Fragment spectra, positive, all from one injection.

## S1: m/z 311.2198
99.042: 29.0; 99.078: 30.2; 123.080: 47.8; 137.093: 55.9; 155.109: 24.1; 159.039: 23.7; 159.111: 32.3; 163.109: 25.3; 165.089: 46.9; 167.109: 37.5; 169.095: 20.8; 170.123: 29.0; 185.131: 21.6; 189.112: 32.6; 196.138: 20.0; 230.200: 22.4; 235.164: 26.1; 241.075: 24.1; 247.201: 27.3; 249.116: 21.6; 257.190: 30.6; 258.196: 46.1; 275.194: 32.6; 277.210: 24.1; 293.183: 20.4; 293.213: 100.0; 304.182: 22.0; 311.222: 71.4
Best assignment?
Tentative composition C18H31O4+. Much of the strong signal is not assigned to this ion. It comes off at 296 s.

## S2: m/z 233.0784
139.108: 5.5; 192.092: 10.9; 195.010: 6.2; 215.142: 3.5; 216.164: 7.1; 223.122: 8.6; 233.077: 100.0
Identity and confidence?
Tentative composition C11H14NaO4+. This scan alone may not settle the call. It comes off at 297 s.

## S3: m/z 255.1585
82.943: 7.8; 93.069: 7.1 = C7H9+; 95.086: 11.4 = C7H11+; 116.106: 9.9; 139.126: 7.5; 145.105: 5.3; 157.117: 4.5; 163.075: 6.8; 163.113: 9.7 = C11H15O+ (loss of C3H8O3); 165.127: 4.2 = C11H17O+ (loss of C3H6O3); 171.007: 4.8; 178.143: 8.1; 181.128: 16.2; 181.164: 8.1; 191.102: 5.6; 194.050: 5.7; 199.172: 7.8; 213.091: 5.4; 216.889: 5.8; 225.241: 7.8; 227.127: 100.0 = C12H19O4+ (loss of C2H4); 228.126: 7.7; 232.021: 8.8; 237.140: 5.2; 237.189: 6.4; 237.222: 12.9; 255.160: 22.4 = C14H23O4+ precursor
Which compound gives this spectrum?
Tentative composition C14H23O4+. Estimated probability 0.58. It comes off at 297 s.
Ranked candidates for C14H22O4 [M+H]+: 14% CCOC(=O)CC1(C)CCC2C1C(=O)OC2(C)C | 6% CCCC12CCC(O1)C(C)(C(=O)OCC)C(=O)C2 | 80% none of these

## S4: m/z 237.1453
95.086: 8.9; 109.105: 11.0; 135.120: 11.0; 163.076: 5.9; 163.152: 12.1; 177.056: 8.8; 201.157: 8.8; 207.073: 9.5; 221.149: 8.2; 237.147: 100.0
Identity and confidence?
Tentative composition C12H22NaO3+. This ion alone may not settle the call. It comes off at 297 s.

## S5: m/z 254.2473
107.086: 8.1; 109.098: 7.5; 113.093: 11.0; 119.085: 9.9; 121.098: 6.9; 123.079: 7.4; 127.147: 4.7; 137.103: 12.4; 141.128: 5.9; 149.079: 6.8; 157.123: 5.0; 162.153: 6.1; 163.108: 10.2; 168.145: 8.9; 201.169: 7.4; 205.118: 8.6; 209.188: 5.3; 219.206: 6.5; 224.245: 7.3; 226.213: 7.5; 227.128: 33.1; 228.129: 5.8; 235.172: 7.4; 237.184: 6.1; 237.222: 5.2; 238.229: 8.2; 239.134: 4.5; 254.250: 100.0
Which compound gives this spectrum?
Precursor loses NH3 to 237.222, C2H7N to 209.188. By mass alone: 127.147 C9H19+. It comes off at 298 s.

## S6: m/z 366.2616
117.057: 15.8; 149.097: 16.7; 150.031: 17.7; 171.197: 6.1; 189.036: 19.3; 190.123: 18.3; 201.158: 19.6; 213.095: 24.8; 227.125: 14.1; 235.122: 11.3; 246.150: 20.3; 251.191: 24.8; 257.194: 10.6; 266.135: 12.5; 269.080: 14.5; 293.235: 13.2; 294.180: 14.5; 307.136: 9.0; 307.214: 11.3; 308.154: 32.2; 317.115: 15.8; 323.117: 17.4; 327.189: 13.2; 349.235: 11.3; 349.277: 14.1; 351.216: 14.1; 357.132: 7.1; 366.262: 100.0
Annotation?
Tentative composition C21H36NO4+. This scan alone may not settle the call. It comes off at 299 s.

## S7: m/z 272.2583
224.236: 4.0 = C15H30N+ (loss of CH4O2); 236.235: 4.9 = C16H30N+ (loss of 2 H2O); 254.246: 100.0 = C16H32NO+ (loss of H2O); 255.250: 28.9; 272.256: 17.0 = C16H34NO2+ precursor
What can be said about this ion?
A weak lead: SPB 16:1;O2, C16H33NO2, [M+H]+. Estimated probability 0.50. It comes off at 300 s.

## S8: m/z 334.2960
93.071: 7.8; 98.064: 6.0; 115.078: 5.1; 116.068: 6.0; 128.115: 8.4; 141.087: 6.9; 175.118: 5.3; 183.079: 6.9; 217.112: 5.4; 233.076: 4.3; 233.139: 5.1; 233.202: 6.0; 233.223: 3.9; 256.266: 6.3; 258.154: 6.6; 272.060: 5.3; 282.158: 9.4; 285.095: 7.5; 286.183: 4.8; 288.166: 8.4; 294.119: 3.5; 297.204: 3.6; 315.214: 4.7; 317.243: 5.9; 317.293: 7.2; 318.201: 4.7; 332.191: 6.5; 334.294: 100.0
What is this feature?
Tentative composition C18H40NO4+. This scan alone may not settle the call. It comes off at 300 s.

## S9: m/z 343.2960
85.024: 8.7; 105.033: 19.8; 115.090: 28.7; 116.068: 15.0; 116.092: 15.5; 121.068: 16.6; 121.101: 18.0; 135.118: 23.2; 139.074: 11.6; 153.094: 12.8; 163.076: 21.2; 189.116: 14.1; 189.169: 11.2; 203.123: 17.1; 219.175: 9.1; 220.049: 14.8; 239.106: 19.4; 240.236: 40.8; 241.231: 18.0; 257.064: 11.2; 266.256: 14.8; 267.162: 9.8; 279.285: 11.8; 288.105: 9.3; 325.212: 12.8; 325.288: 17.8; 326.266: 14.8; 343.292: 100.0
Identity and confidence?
Tentative composition C19H39N2O3+. This scan alone may not settle the call. Much of the strong signal is not assigned to this ion. It comes off at 301 s.

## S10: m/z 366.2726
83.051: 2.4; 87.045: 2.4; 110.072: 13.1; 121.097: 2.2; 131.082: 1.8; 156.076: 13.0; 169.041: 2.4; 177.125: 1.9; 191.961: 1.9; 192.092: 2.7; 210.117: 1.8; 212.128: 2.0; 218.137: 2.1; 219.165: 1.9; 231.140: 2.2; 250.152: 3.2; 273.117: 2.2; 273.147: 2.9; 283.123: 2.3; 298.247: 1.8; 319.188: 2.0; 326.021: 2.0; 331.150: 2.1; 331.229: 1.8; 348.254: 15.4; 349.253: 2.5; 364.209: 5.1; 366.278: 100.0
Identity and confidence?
Tentative composition C20H36N3O3+. This scan alone may not settle the call. It comes off at 302 s.

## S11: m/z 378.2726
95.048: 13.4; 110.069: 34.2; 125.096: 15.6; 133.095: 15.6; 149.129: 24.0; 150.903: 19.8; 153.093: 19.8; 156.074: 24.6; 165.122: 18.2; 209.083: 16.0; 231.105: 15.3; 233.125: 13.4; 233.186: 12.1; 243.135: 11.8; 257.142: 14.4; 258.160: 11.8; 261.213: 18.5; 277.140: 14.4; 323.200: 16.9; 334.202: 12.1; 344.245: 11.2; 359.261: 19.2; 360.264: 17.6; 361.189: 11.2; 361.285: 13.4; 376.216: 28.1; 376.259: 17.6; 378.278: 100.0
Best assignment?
Precursor loses H2O to 360.264. By mass alone: 165.122 C6H17N2O3+. It comes off at 303 s.

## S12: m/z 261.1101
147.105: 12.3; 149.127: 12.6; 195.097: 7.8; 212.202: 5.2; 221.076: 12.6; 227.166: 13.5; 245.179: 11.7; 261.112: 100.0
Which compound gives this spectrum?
Tentative composition C13H18NaO4+. This scan alone may not settle the call. It comes off at 303 s.

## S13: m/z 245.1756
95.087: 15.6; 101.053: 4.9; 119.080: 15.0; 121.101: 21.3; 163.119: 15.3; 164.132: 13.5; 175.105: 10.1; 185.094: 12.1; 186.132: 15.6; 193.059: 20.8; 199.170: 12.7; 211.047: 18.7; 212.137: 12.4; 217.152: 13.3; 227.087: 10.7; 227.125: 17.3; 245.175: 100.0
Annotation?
Precursor loses CH2O2 to 199.170. It comes off at 305 s.

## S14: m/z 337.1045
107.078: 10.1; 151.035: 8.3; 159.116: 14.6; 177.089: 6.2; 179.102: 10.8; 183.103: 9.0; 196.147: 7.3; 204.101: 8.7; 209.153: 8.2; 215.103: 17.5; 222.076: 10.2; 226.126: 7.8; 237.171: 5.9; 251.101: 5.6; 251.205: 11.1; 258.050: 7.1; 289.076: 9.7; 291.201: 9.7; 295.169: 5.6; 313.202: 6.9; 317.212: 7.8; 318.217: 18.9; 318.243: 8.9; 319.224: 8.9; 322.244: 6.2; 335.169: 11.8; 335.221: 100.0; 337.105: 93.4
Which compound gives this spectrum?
Tentative composition C18H18NaO5+. This ion alone may not settle the call. It comes off at 306 s.

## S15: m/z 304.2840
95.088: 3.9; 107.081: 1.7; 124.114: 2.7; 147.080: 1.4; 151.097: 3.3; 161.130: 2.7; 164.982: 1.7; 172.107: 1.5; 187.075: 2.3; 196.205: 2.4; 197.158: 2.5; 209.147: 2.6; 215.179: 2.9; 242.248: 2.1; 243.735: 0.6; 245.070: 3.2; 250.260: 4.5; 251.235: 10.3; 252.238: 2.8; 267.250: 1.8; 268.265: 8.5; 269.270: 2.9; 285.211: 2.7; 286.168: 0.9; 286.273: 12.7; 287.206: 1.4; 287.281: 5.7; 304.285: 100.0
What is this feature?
C17H38NO3+; most likely C17H37NO3 as [M+H]+. No structure assigned. It comes off at 307 s.

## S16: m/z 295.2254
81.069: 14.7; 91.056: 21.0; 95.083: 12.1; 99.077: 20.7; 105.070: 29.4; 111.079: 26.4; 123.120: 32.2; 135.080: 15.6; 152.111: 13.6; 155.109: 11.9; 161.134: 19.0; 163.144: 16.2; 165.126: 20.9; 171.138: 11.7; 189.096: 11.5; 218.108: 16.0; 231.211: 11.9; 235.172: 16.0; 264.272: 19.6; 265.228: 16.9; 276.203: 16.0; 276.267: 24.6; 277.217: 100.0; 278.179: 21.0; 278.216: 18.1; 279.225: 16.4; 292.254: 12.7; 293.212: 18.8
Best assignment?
Precursor loses H2O to 277.217, CH2O2 + H2O to 231.211. By mass alone: 105.070 C8H9+. It comes off at 307 s.

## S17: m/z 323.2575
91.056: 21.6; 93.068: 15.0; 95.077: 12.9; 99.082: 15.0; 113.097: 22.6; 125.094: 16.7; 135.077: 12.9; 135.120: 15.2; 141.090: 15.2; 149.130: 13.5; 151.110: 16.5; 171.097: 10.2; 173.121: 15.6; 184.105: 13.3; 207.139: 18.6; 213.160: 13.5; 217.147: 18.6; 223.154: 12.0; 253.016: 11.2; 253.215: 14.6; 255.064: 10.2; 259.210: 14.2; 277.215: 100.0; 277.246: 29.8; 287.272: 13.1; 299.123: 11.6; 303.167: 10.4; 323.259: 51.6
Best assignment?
Ion formula C20H35O3+; adduct and structure open. Much of the strong signal is not assigned to this ion. It comes off at 307 s.

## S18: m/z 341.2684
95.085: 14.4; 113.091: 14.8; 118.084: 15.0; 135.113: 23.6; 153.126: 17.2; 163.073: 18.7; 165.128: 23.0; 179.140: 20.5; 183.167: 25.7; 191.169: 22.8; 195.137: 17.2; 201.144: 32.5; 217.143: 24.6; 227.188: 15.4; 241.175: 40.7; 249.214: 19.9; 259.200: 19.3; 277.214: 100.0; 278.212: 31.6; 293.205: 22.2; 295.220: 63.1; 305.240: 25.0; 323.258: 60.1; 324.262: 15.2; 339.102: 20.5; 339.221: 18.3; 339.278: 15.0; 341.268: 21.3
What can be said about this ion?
Ion formula C20H37O4+; adduct and structure open. Much of the strong signal is not assigned to this ion. It comes off at 307 s.

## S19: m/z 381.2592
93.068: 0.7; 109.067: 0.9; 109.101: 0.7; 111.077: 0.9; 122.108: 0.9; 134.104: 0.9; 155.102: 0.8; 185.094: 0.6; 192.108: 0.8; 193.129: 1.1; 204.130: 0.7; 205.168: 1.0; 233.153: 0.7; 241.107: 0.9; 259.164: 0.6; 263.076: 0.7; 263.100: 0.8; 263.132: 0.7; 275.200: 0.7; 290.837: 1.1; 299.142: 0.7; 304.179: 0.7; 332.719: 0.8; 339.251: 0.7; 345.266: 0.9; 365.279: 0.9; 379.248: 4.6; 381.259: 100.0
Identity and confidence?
Tentative composition C20H38NaO5+. This ion alone may not settle the call. It comes off at 308 s.

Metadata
Species: Homo sapiens
Acquired on: maXis
Preparation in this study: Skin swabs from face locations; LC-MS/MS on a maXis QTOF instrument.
Time: day 1, 24 hours after first use
Treatment: Colgate facial cleanser
Material: facial skin swab
Project: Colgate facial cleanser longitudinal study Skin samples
